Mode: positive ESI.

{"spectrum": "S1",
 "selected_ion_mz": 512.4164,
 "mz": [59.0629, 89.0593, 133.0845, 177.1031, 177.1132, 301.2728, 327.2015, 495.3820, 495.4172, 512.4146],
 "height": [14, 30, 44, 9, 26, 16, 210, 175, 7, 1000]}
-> Ion formula probably C26H58NO8+. A better scan would help confirm this. Eluted at 1.6 min.

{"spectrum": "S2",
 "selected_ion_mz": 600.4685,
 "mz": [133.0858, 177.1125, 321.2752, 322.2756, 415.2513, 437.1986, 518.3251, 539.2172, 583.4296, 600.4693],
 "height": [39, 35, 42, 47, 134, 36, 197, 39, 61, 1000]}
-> The ion is C30H66NO10+. Eluted at 1.6 min.

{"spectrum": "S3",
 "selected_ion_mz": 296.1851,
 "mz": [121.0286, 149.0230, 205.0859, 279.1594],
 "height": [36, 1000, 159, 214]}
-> Tentatively Dibutyl phthalate, CCCCOC(=O)c1ccccc1C(=O)OCCCC or a related isomer (C16H22O4, [M+NH4]+). Likely class: Benzene and substituted derivatives. Estimated probability 0.53. Eluted at 1.6 min.
Possible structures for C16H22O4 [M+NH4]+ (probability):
  Dibutyl phthalate, CCCCOC(=O)c1ccccc1C(=O)OCCCC, p=53%
  Diisobutyl phthalate, CC(C)COC(=O)c1ccccc1C(=O)OCC(C)C, p=3%
  something else, p=44%
Peak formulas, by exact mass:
  149.0230 C8H5O3+
  279.1594 C16H23O4+ (NH3 lost)

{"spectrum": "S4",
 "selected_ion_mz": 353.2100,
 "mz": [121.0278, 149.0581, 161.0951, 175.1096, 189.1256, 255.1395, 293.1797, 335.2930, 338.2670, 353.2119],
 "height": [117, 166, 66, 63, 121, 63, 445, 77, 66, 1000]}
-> Ion formula probably C23H29O3+. A better scan would help confirm this. Eluted at 1.6 min.

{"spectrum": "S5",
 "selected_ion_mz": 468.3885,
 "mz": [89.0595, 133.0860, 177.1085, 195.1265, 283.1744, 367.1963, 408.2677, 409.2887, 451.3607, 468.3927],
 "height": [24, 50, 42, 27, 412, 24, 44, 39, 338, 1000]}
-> Mass differences fit NH3 to 451.3607. Fragments with one fitting formula: 133.0860 C6H13O3+, 89.0595 C4H9O2+. Eluted at 1.7 min.

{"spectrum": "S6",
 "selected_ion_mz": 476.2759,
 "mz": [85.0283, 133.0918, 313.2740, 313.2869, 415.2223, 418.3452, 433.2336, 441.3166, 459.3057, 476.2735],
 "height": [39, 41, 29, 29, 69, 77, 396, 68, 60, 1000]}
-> A weak lead: LPE 16:0, C21H44NO7P, [M+Na]+. Estimated probability 0.61. Eluted at 1.7 min.
Peak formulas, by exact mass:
  85.0283 C4H5O2+
  313.2740 C19H37O3+
  415.2223 C19H37NaO6P+ (C2H7NO lost)
  433.2336 C19H39NaO7P+ (C2H5N lost)
  476.2735 precursor

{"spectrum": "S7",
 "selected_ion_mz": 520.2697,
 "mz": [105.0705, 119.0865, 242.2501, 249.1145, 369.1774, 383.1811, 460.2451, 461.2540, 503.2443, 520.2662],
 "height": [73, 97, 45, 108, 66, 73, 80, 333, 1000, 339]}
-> Ion formula probably C31H38NO6+. Estimated probability 0.58. Eluted at 1.7 min.
Peak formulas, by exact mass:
  105.0705 C8H9+
  249.1145 C17H15NO+•
  460.2451 C29H34NO4+ (C2H4O2 lost)
  461.2540 C29H35NO4+•
  503.2443 C31H35O6+ (NH3 lost)
  520.2662 precursor

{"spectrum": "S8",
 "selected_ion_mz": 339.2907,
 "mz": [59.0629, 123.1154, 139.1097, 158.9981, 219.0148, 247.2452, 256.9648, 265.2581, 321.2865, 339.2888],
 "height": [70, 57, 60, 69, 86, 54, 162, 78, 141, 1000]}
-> Ion formula probably C21H39O3+. A better scan would help confirm this. Eluted at 1.7 min.

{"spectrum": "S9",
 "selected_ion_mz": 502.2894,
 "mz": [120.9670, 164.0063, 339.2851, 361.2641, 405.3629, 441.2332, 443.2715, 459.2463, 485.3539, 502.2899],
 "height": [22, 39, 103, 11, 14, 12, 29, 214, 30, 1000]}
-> A weak lead: LPE 18:1, C23H46NO7P, [M+Na]+. A better scan would help confirm this. Estimated probability 0.59. Eluted at 1.7 min.
Peak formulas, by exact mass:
  339.2851 C19H40NaO3+
  459.2463 C21H41NaO7P+ (C2H5N lost)
  502.2899 precursor

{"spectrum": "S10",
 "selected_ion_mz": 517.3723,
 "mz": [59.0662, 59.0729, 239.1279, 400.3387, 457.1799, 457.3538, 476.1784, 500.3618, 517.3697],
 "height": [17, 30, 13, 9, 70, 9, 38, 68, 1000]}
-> Ion formula probably C26H54NaO8+. This ion alone may not settle the call. Eluted at 1.7 min.

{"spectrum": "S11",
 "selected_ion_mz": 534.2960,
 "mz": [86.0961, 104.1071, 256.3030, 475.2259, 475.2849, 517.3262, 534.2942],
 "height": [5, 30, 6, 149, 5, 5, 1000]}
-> The ion is C24H50KNO7P+. This ion alone may not settle the call. Eluted at 1.7 min.

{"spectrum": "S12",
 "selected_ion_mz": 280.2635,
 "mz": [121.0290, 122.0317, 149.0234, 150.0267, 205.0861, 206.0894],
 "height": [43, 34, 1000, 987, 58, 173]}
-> The ion is C18H34NO+. This ion alone may not settle the call. Much of the strong signal is not assigned to this ion. Eluted at 1.7 min.

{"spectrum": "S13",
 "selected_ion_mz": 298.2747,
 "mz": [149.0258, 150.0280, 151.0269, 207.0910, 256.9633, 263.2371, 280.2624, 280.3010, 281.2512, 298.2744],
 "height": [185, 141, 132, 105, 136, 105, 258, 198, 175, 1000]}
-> The ion is C18H36NO2+. Eluted at 1.7 min.

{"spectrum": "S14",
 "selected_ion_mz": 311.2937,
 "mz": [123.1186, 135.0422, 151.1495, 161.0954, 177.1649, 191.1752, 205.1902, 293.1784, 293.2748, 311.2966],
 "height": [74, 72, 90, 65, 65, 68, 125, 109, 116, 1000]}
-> No confident match or formula. Eluted at 1.7 min.

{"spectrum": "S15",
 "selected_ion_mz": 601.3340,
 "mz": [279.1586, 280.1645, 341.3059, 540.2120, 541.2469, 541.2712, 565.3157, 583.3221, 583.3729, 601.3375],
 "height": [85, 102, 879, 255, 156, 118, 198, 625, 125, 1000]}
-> Probably LPI 18:0, C27H53O12P, as [M+H]+. Estimated probability 0.76. Eluted at 1.8 min.
Peak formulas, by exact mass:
  279.1586 C16H23O4+
  341.3059 C21H41O3+
  565.3157 C27H50O10P+ (2 H2O lost)
  583.3221 C27H52O11P+ (H2O lost)
  601.3375 precursor

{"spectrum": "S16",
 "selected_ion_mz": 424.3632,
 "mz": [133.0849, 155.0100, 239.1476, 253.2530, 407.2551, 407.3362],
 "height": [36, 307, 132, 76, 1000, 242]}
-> Ion formula probably C22H50NO6+. This ion alone may not settle the call. Much of the strong signal is not assigned to this ion. Eluted at 1.8 min.

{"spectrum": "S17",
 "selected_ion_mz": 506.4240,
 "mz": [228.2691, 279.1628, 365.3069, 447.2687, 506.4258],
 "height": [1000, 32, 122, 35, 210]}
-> Ion formula probably C31H56NO4+. Estimated probability 0.73. Eluted at 1.9 min.
Peak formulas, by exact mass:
  228.2691 C15H34N+
  365.3069 C23H41O3+

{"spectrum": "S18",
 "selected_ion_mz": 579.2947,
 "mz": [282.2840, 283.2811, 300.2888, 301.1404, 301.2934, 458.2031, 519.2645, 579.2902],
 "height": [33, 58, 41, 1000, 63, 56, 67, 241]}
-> The ion is C32H44NaO8+. A better scan would help confirm this. Estimated probability 0.95. Eluted at 1.9 min.
Peak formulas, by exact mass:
  301.1404 C16H22NaO4+
  579.2902 precursor

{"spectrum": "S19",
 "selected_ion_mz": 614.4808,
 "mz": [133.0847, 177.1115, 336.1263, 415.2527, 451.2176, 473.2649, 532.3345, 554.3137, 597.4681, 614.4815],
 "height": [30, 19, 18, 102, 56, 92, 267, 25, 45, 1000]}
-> Ion C31H68NO10+, likely [M+NH4]+ of C31H64O10; structure open. Eluted at 1.9 min.

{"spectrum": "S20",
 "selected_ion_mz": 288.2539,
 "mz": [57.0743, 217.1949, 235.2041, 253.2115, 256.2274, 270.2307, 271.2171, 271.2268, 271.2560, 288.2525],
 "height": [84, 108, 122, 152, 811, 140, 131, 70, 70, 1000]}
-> Ion C16H34NO3+, likely [M+H]+ of C16H33NO3; structure open. Estimated probability 0.74. Eluted at 1.9 min.
Peak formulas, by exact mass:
  217.1949 C16H25+ (H9NO3 lost)
  235.2041 C16H27O+ (2 H2O + NH3 lost)
  256.2274 C15H30NO2+ (CH4O lost)
  271.2268 C16H31O3+ (NH3 lost)
  288.2525 precursor

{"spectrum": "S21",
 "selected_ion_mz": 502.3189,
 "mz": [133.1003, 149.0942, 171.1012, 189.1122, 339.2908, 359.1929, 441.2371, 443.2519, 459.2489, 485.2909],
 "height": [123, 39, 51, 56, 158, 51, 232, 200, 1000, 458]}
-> Mass differences fit NH3 to 485.2909. Fragments with one fitting formula: 133.1003 C10H13+. Eluted at 1.9 min.

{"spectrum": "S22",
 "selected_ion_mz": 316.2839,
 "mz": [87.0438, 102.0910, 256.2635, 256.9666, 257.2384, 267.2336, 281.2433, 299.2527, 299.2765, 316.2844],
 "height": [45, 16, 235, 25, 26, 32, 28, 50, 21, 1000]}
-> Mass differences fit C2H4O2 to 256.2635. Fragments with one fitting formula: 87.0438 C4H7O2+. Eluted at 1.9 min.

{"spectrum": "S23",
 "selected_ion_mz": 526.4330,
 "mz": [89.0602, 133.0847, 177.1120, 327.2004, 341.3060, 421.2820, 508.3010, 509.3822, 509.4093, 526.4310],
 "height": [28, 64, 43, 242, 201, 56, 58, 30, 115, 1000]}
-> The ion is C27H60NO8+. A better scan would help confirm this. Eluted at 2.0 min.

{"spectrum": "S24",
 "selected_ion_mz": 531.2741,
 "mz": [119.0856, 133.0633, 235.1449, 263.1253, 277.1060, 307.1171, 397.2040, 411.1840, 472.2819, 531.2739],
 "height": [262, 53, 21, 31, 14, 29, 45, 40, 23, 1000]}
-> Ion formula probably C33H39O6+. This ion alone may not settle the call. Estimated probability 0.79. Eluted at 2.2 min.
Peak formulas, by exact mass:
  119.0856 C9H11+
  277.1060 C15H17O5+
  307.1171 C16H19O6+
  531.2739 precursor

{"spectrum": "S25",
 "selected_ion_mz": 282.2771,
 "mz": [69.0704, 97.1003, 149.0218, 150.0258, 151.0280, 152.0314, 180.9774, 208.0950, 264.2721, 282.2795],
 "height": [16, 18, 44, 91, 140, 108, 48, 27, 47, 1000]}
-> Fragments with one fitting formula: 97.1003 C7H13+, 69.0704 C5H9+. Eluted at 2.2 min.

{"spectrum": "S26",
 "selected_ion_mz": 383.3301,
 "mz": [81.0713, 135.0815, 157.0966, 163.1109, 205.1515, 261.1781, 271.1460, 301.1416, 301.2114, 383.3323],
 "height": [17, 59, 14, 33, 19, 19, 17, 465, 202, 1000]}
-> Ion formula probably C27H43O+. The call may need more than this one scan. Eluted at 2.2 min.

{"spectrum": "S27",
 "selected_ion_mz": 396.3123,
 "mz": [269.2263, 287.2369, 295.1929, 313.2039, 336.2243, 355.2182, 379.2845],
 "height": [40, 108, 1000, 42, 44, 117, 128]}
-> The ion is C23H42NO4+. Eluted at 2.3 min.

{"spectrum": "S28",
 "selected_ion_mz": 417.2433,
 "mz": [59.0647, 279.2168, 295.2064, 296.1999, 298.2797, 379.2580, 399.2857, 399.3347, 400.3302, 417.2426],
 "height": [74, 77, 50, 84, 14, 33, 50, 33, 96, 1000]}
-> Ion formula probably C23H38KO4+. This ion alone may not settle the call. Eluted at 2.3 min.

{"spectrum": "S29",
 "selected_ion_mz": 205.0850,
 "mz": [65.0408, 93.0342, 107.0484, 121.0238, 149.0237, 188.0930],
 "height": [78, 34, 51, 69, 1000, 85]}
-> [M+H-H2O]+ of C12H14O4, probably Monobutyl phthalate, CCCCOC(=O)c1ccccc1C(=O)O. Likely class: Benzene and substituted derivatives. Estimated probability 0.80. Eluted at 2.3 min.
Possible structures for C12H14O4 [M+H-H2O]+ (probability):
  Monobutyl phthalate, CCCCOC(=O)c1ccccc1C(=O)O, p=80%
  something else, p=20%
Peak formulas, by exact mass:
  107.0484 C7H7O+ (C5H6O2 lost)
  149.0237 C8H5O3+ from *C(=O)c1ccccc1C(=O)O

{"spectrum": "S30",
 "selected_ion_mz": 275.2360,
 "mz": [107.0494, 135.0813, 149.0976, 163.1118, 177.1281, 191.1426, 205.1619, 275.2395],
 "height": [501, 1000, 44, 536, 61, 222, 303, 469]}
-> Ranked ion formulas (unconfirmed): C19H31O+, score 0.63. If C19H31O+: main product ions: 191.1426 C13H19O+, 177.1281 C12H17O+, 163.1118 C11H15O+, 135.0813 C9H11O+, 107.0494 C7H7O+. Eluted at 2.3 min.

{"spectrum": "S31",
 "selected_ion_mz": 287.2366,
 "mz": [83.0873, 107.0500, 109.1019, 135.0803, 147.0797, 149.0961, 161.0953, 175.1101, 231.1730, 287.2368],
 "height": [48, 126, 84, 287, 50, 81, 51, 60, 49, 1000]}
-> Ion C20H31O+, likely [M+H]+ of C20H30O; structure open. Estimated probability 0.87. Eluted at 2.3 min.
Peak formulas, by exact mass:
  107.0500 C7H7O+
  109.1019 C8H13+
  135.0803 C9H11O+
  147.0797 C10H11O+
  149.0961 C10H13O+
  161.0953 C11H13O+
  231.1730 C16H23O+ (C4H8 lost)
  287.2368 precursor

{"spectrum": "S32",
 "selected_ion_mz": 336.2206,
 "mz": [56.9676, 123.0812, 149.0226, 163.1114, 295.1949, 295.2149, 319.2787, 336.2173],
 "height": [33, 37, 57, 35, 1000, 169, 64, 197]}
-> Ranked ion formulas (unconfirmed): C16H34NO4S+, score 0.49. Eluted at 2.3 min.

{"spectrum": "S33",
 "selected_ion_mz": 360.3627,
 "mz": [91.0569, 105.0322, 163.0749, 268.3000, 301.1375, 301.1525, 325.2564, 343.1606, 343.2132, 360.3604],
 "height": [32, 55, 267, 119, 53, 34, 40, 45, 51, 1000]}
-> The ion is C25H46N+. A better scan would help confirm this. Eluted at 2.3 min.

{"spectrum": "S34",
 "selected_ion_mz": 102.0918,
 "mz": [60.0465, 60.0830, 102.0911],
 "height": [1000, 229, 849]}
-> Ion formula probably C5H12NO+. Eluted at 2.3 min.

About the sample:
Organism or sample type: Mus musculus
Strain: C57BL/6
Treatment: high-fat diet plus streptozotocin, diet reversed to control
Time: 24 weeks of age
Material: dorsal root ganglia
Project: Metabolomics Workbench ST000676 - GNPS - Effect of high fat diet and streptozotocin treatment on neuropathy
